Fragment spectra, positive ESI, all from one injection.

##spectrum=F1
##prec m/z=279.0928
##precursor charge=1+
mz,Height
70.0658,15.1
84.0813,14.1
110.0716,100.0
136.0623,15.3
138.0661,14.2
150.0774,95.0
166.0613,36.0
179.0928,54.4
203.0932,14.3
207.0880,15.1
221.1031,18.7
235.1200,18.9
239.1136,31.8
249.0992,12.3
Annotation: Small ions: 138.0661 C6H8N3O+, 110.0716 C5H8N3+, 84.0813 C5H10N+. Possible markers: 110.0716 (histidine immonium). Retention time: 116 s.

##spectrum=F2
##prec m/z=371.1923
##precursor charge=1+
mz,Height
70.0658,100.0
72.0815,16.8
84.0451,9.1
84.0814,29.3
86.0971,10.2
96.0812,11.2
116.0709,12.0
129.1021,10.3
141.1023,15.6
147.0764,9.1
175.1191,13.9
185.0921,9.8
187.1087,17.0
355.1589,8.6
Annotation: Ion C16H27N4O6+, likely [M+H]+ of C16H26N4O6; structure open. Retention time: 120 s.
Peak formulas, by exact mass: 70.0658: C4H8N+ | 72.0815: C4H10N+ | 84.0451: C4H6NO+ | 84.0814: C5H10N+ | 86.0971: C5H12N+ | 96.0812: C6H10N+ | 116.0709: C5H10NO2+ | 129.1021: C6H13N2O+ | 141.1023: C7H13N2O+ | 147.0764: C5H11N2O3+ | 175.1191: C6H15N4O2+ (C10H12O4 lost) | 185.0921: C8H13N2O3+ (C8H14N2O3 lost) | 187.1087: C8H15N2O3+ (C8H12N2O3 lost)

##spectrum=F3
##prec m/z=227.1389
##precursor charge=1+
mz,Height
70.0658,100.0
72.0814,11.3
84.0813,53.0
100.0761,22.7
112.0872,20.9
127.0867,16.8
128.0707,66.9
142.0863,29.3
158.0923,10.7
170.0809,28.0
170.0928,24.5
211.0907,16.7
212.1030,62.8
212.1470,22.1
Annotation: Ion C11H19N2O3+, likely [M+H]+ of C11H18N2O3; structure open. Class: Carboxylic acids and derivatives. Retention time: 120 s.
Peak formulas, by exact mass: 70.0658: C4H8N+ (C7H11NO3 lost) | 72.0814: C4H10N+ (C7H9NO3 lost) | 84.0813: C5H10N+ (C6H9NO3 lost) | 100.0761: C5H10NO+ (C6H9NO2 lost) | 127.0867: C6H11N2O+ (C5H8O2 lost) | 128.0707: C6H10NO2+ (C5H9NO lost) | 142.0863: C7H12NO2+ (C4H7NO lost) | 170.0809: C8H12NO3+ (C3H7N lost)

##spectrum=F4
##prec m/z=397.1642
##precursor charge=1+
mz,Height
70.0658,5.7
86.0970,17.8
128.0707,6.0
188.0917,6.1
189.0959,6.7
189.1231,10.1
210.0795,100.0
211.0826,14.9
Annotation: Small ions: 128.0707 C6H10NO2+, 86.0970 C5H12N+. Possible markers: 86.0970 (leucine or isoleucine immonium). Retention time: 121 s.

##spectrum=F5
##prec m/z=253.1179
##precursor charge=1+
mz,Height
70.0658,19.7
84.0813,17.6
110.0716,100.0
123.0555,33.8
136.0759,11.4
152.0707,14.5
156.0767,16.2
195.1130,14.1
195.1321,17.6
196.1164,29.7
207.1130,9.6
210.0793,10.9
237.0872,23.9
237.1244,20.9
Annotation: Best ion formula, uncertain: C12H17N2O4+. This scan alone may not settle the call. Retention time: 123 s.

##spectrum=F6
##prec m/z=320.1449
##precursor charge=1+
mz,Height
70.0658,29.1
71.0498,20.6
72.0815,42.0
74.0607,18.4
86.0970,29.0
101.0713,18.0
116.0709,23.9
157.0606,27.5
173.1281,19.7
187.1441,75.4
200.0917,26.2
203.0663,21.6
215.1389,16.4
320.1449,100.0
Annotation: Small ions: 157.0606 C6H9N2O3+, 116.0709 C5H10NO2+, 101.0713 C4H9N2O+, 86.0970 C5H12N+. Possible markers: 86.0970 (leucine or isoleucine immonium). Retention time: 123 s.

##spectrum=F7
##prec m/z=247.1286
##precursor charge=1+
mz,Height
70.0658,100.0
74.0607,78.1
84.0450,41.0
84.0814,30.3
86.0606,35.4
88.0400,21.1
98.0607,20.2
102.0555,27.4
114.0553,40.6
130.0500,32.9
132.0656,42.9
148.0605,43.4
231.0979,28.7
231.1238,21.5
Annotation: Ion C10H19N2O5+, likely [M+H]+ of C10H18N2O5; structure open. Class: Carboxylic acids and derivatives. Retention time: 125 s.
Peak formulas, by exact mass: 70.0658: C4H8N+ (C6H11NO5 lost) | 74.0607: C3H8NO+ (C7H11NO4 lost) | 84.0450: C4H6NO+ (C6H13NO4 lost) | 84.0814: C5H10N+ (C5H9NO5 lost) | 86.0606: C4H8NO+ (C6H11NO4 lost) | 88.0400: C3H6NO2+ (C7H13NO3 lost) | 98.0607: C5H8NO+ (C5H11NO4 lost) | 102.0555: C4H8NO2+ (C6H11NO3 lost) | 114.0553: C5H8NO2+ (C5H11NO3 lost) | 130.0500: C5H8NO3+ (C5H11NO2 lost) | 132.0656: C5H10NO3+ (C5H9NO2 lost) | 148.0605: C5H10NO4+ (C5H9NO lost) | 231.0979: C9H15N2O5+ (CH4 lost)

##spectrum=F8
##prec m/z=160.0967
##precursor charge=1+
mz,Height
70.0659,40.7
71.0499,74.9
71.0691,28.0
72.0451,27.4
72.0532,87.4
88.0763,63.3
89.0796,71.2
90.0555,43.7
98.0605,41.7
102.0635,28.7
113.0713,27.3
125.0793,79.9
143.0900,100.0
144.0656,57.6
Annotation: Ion C7H14NO3+, likely [M+H]+ of C7H13NO3; structure open. Retention time: 125 s.

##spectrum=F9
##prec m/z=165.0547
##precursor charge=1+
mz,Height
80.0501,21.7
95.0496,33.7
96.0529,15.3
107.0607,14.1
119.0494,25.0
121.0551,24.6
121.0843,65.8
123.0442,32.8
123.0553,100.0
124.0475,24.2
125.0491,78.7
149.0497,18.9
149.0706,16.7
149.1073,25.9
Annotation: Losses from the precursor: C2H2O to 123.0442, CH2O2 to 119.0494. Small ions: 123.0553 C6H7N2O+, 123.0442 C7H7O2+, 107.0607 C6H7N2+, 95.0496 C6H7O+. Retention time: 128 s.

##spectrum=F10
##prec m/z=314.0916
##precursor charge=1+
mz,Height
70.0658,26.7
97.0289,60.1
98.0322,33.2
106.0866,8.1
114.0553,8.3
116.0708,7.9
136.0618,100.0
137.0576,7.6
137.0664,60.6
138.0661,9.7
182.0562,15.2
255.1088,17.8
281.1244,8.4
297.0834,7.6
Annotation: [M+H]+ of C11H15N5O4S; a weak lead is 5'-Deoxy-5'-(methylsulfinyl)adenosine, C[S+]([O-])CC1OC(n2cnc3c(N)ncnc32)C(O)C1O or something close to it. Class: 5'-deoxyribonucleosides. Retention time: 129 s.
Ranked candidates for C11H15N5O4S [M+H]+: 5'-Deoxy-5'-(methylsulfinyl)adenosine, C[S+]([O-])CC1OC(n2cnc3c(N)ncnc32)C(O)C1O: 0.34 | not listed: 0.66
Peak formulas, by exact mass: 70.0658: C4H8N+ | 97.0289: C5H5O2+ | 106.0866: C4H12NO2+ | 114.0553: C5H8NO2+ | 116.0708: C5H10NO2+ (C6H6N4O2S lost) | 136.0618: C5H6N5+ (C6H10O4S lost) | 182.0562: C7H8N3O3+ (C4H8N2OS lost) | 255.1088: C10H15N4O4+ (CHNS lost)

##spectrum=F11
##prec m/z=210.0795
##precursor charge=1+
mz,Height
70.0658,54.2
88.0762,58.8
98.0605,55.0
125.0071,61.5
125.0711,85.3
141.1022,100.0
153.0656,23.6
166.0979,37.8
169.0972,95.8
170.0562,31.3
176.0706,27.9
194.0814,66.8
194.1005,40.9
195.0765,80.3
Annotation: Small ions: 88.0762 C4H10NO+. Retention time: 130 s.

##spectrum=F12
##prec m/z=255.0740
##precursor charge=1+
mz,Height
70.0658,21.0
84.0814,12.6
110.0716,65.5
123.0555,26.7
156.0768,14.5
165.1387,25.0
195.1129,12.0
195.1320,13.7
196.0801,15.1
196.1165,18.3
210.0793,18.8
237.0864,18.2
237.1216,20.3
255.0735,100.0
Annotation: Small ions: 156.0768 C6H10N3O2+, 123.0555 C6H7N2O+, 110.0716 C5H8N3+, 84.0814 C5H10N+. Possible markers: 110.0716 (histidine immonium), 84.0814 (lysine or pipecolate immonium). Retention time: 130 s.

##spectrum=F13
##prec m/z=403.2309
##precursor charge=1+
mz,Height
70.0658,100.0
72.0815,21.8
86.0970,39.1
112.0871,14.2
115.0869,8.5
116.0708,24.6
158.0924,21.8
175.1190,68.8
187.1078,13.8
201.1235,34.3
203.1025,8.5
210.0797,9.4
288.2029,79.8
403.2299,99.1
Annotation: [M+H]+ of C16H30N6O6; a weak lead is aspartylleucylarginine, CC(C)CC(NC(=O)C(N)CC(=O)O)C(=O)NC(CCCN=C(N)N)C(=O)O or something close to it. Class: Polypeptides. Retention time: 131 s.
Ranked candidates for C16H30N6O6 [M+H]+: aspartylleucylarginine, CC(C)CC(NC(=O)C(N)CC(=O)O)C(=O)NC(CCCN=C(N)N)C(=O)O: 0.29 | Asp-Ile-Arg, CCC(C)C(NC(=O)C(N)CC(=O)O)C(=O)NC(CCCN=C(N)N)C(=O)O: 0.10 | not listed: 0.61
Peak formulas, by exact mass: 70.0658: C4H8N+ | 72.0815: C4H10N+ | 86.0970: C5H12N+ | 112.0871: C5H10N3+ | 115.0869: C5H11N2O+ | 116.0708: C5H10NO2+ | 158.0924: C6H12N3O2+ | 175.1190: C6H15N4O2+ | 187.1078: C8H15N2O3+ | 201.1235: C9H17N2O3+ | 203.1025: C8H15N2O4+ | 288.2029: C12H26N5O3+ (C4H5NO3 lost) | 403.2299: C16H31N6O6+ precursor

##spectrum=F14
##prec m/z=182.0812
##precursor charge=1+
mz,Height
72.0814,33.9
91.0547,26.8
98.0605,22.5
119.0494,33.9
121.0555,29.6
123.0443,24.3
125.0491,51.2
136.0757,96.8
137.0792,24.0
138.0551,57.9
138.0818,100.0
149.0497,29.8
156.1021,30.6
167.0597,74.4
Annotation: Ion C9H12NO3+, likely [M+H]+ of C9H11NO3; structure open. Some main peaks are unassigned, so the spectrum may be mixed. Retention time: 133 s.

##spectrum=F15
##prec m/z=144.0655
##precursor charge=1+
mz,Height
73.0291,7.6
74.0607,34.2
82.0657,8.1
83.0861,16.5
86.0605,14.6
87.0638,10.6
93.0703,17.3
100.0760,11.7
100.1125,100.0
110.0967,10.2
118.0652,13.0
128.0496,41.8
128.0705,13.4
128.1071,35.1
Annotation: Composition C6H10NO3+; not identified further. Some main peaks are unassigned, so the spectrum may be mixed. Retention time: 133 s.

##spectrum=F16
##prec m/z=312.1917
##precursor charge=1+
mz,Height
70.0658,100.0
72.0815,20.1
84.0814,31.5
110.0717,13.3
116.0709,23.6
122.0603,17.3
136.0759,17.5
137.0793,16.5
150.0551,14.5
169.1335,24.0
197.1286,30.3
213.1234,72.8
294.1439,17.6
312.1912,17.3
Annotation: [M+H]+ of C15H25N3O4; probably Val-pro-pro, CC(C)C(N)C(=O)N1CCCC1C(=O)N1CCCC1C(=O)O or a near isomer. Class: Polypeptides. Retention time: 135 s.
Ranked candidates for C15H25N3O4 [M+H]+: Val-pro-pro, CC(C)C(N)C(=O)N1CCCC1C(=O)N1CCCC1C(=O)O: 0.36 | not listed: 0.64
Peak formulas, by exact mass: 70.0658: C4H8N+ | 72.0815: C4H10N+ | 84.0814: C5H10N+ | 110.0717: C5H8N3+ | 116.0709: C5H10NO2+ (C10H16N2O2 lost) | 122.0603: C7H8NO+ (C8H18N2O3 lost) | 136.0759: C8H10NO+ (C7H16N2O3 lost) | 150.0551: C8H8NO2+ (C7H18N2O2 lost) | 169.1335: C9H17N2O+ (C6H9NO3 lost) | 197.1286: C10H17N2O2+ (C5H9NO2 lost) | 213.1234: C10H17N2O3+ (C5H9NO lost) | 312.1912: C15H26N3O4+ precursor

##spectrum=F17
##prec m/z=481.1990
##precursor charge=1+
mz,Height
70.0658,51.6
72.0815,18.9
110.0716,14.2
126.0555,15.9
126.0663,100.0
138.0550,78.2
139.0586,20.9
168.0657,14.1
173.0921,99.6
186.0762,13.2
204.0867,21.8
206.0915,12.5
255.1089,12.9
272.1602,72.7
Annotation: Small ions: 173.0921 C7H13N2O3+, 168.0657 C8H10NO3+, 138.0550 C7H8NO2+, 126.0663 C5H8N3O+, 126.0555 C6H8NO2+, 110.0716 C5H8N3+. Retention time: 136 s.

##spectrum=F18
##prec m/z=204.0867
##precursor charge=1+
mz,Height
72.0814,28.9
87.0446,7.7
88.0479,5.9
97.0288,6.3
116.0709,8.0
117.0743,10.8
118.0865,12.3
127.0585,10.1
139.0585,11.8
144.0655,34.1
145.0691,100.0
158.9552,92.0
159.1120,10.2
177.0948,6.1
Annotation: Ion C8H14NO5+, likely [M+H]+ of C8H13NO5; structure open. Some main peaks are unassigned, so the spectrum may be mixed. Retention time: 136 s.

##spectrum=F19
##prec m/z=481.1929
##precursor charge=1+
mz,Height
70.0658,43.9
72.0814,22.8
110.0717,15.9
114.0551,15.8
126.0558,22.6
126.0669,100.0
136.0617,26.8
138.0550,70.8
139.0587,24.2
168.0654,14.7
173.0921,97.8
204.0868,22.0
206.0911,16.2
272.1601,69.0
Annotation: Small ions: 173.0921 C7H13N2O3+, 168.0654 C8H10NO3+, 138.0550 C7H8NO2+, 136.0617 C5H6N5+, 114.0551 C5H8NO2+, 110.0717 C5H8N3+. Possible markers: 136.0617 (protonated adenine), 110.0717 (histidine immonium). Retention time: 137 s.

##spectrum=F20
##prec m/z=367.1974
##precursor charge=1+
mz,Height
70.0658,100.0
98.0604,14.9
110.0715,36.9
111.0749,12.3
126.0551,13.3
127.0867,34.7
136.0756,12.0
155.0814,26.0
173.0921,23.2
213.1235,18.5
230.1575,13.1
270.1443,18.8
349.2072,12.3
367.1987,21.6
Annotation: Best ion formula, uncertain: C17H27N4O5+. The call may need more than this one scan. Retention time: 137 s.
Ranked candidates for C17H26N4O5 [M+H]+: NCC(=O)N1CCCC1C(=O)N1CCCC1C(=O)N1CCCC1C(=O)O: 0.39 | not listed: 0.61
Peak formulas, by exact mass: 70.0658: C4H8N+ | 98.0604: C5H8NO+ | 110.0715: C5H8N3+ | 126.0551: C6H8NO2+ | 127.0867: C6H11N2O+ | 136.0756: C8H10NO+ | 155.0814: C7H11N2O2+ | 173.0921: C7H13N2O3+ (C10H14N2O2 lost) | 213.1235: C10H17N2O3+ (C7H10N2O2 lost) | 270.1443: C12H20N3O4+ (C5H7NO lost) | 367.1987: C17H27N4O5+ precursor

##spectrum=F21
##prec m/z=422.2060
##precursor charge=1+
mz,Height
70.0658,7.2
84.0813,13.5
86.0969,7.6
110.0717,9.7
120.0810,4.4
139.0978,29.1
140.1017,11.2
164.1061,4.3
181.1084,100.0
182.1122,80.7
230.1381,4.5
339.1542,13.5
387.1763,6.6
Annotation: Small ions: 139.0978 C6H11N4+, 110.0717 C5H8N3+, 86.0969 C5H12N+, 84.0813 C5H10N+. Retention time: 138 s.

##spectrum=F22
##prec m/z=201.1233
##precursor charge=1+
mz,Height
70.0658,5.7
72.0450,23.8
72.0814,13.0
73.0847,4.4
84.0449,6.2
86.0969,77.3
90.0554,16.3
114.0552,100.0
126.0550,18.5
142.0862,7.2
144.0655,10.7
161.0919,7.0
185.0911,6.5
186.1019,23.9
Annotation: Best ion formula, uncertain: C9H17N2O3+. Retention time: 142 s.
Peak formulas, by exact mass: 70.0658: C4H8N+ (C5H9NO3 lost) | 72.0450: C3H6NO+ (C6H11NO2 lost) | 72.0814: C4H10N+ (C5H7NO3 lost) | 84.0449: C4H6NO+ (C5H11NO2 lost) | 86.0969: C5H12N+ (C4H5NO3 lost) | 90.0554: C3H8NO2+ (C6H9NO lost) | 114.0552: C5H8NO2+ (C4H9NO lost) | 126.0550: C6H8NO2+ (C3H9NO lost) | 142.0862: C7H12NO2+ (C2H5NO lost) | 144.0655: C6H10NO3+ (C3H7N lost) | 161.0919: C6H13N2O3+ (C3H4 lost)

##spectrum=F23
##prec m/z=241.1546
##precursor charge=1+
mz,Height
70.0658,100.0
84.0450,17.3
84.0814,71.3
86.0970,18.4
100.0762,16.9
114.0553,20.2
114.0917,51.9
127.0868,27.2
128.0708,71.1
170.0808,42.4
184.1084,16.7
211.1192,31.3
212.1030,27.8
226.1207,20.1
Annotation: Best ion formula, uncertain: C12H21N2O3+. Retention time: 146 s.
Peak formulas, by exact mass: 70.0658: C4H8N+ (C8H13NO3 lost) | 84.0450: C4H6NO+ (C8H15NO2 lost) | 84.0814: C5H10N+ (C7H11NO3 lost) | 86.0970: C5H12N+ (C7H9NO3 lost) | 100.0762: C5H10NO+ (C7H11NO2 lost) | 114.0553: C5H8NO2+ (C7H13NO lost) | 114.0917: C6H12NO+ (C6H9NO2 lost) | 127.0868: C6H11N2O+ (C6H10O2 lost) | 128.0708: C6H10NO2+ (C6H11NO lost) | 170.0808: C8H12NO3+ (C4H9N lost)

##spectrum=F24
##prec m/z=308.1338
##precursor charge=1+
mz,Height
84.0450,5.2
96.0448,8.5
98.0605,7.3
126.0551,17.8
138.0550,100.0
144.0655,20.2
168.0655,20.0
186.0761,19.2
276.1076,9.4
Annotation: [M+H]+ of C12H21NO8; a weak lead is COC1OC(CO)C(O)C(OC(C)C(=O)O)C1NC(C)=O or something close to it. Class: Organooxygen compounds. Retention time: 147 s.
Ranked candidates for C12H21NO8 [M+H]+: COC1OC(CO)C(O)C(OC(C)C(=O)O)C1NC(C)=O: 0.37 | not listed: 0.63
Peak formulas, by exact mass: 84.0450: C4H6NO+ | 96.0448: C5H6NO+ | 98.0605: C5H8NO+ | 126.0551: C6H8NO2+ (C6H14O6 lost) | 138.0550: C7H8NO2+ (C5H14O6 lost) | 144.0655: C6H10NO3+ (C6H12O5 lost) | 168.0655: C8H10NO3+ (C4H12O5 lost) | 186.0761: C8H12NO4+ (C4H10O4 lost) | 276.1076: C11H18NO7+ (CH4O lost)

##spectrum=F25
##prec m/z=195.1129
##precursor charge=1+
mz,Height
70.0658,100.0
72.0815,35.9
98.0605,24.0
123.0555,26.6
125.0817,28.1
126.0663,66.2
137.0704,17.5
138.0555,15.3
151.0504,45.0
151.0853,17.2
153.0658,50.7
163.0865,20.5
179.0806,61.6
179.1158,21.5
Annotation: Best ion formula, uncertain: C10H15N2O2+. Retention time: 148 s.
Ranked candidates: Butobarbital, CCCCC1(CC)C(=O)NC(=O)NC1=O as [M+H-H2O]+: 0.30 | O=C1C2CCCN2C(=O)C2CCCN12 as [M+H]+: 0.06 | not listed: 0.64
Peak formulas, by exact mass: 70.0658: C4H8N+ (C6H7NO2 lost) | 72.0815: C4H10N+ (C6H5NO2 lost) | 98.0605: C5H8NO+ (C5H7NO lost) | 123.0555: C6H7N2O+ (C4H8O lost) | 137.0704: C7H9N2O+ (C3H6O lost) | 138.0555: C7H8NO2+ (C3H7N lost) | 151.0504: C7H7N2O2+ (C3H8 lost) | 153.0658: C7H9N2O2+ (C3H6 lost) | 163.0865: C9H11N2O+ (CH4O lost)

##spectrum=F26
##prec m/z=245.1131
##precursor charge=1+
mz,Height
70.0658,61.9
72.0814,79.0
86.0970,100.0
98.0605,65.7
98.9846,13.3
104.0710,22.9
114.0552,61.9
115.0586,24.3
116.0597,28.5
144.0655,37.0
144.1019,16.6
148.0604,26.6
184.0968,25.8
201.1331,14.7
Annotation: Ion C10H17N2O5+, likely [M+H]+ of C10H16N2O5; structure open. Class: Carboxylic acids and derivatives. Retention time: 149 s.
Peak formulas, by exact mass: 70.0658: C4H8N+ (C6H9NO5 lost) | 72.0814: C4H10N+ (C6H7NO5 lost) | 86.0970: C5H12N+ (C5H5NO5 lost) | 98.0605: C5H8NO+ (C5H9NO4 lost) | 104.0710: C4H10NO2+ (C6H7NO3 lost) | 114.0552: C5H8NO2+ (C5H9NO3 lost) | 144.0655: C6H10NO3+ (C4H7NO2 lost) | 144.1019: C7H14NO2+ (C3H3NO3 lost) | 148.0604: C5H10NO4+ (C5H7NO lost) | 184.0968: C9H14NO3+ (CH3NO2 lost)

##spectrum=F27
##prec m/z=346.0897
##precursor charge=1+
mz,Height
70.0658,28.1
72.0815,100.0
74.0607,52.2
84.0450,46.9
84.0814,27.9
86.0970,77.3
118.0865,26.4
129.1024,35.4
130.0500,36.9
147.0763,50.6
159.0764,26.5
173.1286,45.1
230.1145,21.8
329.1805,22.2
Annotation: Ion C12H21KNO8+, likely [M+K]+ of C12H21NO8; structure open. Class: Organooxygen compounds. Another ion of the same compound would help confirm this. Retention time: 150 s.
Peak formulas, by exact mass: 70.0658: C4H8N+ | 72.0815: C4H10N+ | 74.0607: C3H8NO+ | 84.0450: C4H6NO+ | 84.0814: C5H10N+ | 86.0970: C5H12N+ | 118.0865: C5H12NO2+ | 130.0500: C5H8NO3+

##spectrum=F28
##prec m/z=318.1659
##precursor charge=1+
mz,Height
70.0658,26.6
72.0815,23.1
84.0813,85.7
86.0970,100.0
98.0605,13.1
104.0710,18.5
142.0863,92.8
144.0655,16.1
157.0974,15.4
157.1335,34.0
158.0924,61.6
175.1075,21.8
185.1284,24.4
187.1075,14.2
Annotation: Best ion formula, uncertain: C13H24N3O6+. The call may need more than this one scan. Retention time: 151 s.
Ranked candidates for C13H23N3O6 [M+H]+: Leu-Asp-Ala, CC(C)CC(N)C(=O)NC(CC(=O)O)C(=O)NC(C)C(=O)O: 0.11 | Ile-Asp-Ala, CCC(C)C(N)C(=O)NC(CC(=O)O)C(=O)NC(C)C(=O)O: 0.06 | not listed: 0.83
Peak formulas, by exact mass: 70.0658: C4H8N+ | 72.0815: C4H10N+ | 84.0813: C5H10N+ | 86.0970: C5H12N+ | 98.0605: C5H8NO+ | 104.0710: C4H10NO2+ | 142.0863: C7H12NO2+ (C6H12N2O4 lost) | 144.0655: C6H10NO3+ (C7H14N2O3 lost) | 157.0974: C7H13N2O2+ (C6H11NO4 lost) | 157.1335: C8H17N2O+ (C5H7NO5 lost) | 158.0924: C6H12N3O2+ (C7H12O4 lost) | 175.1075: C7H15N2O3+ (C6H9NO3 lost) | 185.1284: C9H17N2O2+ (C4H7NO4 lost) | 187.1075: C8H15N2O3+ (C5H9NO3 lost)

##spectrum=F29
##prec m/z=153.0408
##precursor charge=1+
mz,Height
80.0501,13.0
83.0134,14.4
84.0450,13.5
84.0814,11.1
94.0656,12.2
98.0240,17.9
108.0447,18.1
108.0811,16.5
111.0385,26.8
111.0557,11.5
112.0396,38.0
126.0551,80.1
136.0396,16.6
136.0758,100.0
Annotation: Ion C5H5N4O2+, likely [M+H]+ of C5H4N4O2; structure open. Some main peaks are unassigned, so the spectrum may be mixed. Retention time: 152 s.

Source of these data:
Species: Streptomyces clavuligerus
Strain: ATCC 27064
Study: Streptomyces clavuligerus Lab
Tags: Specialized metabolites
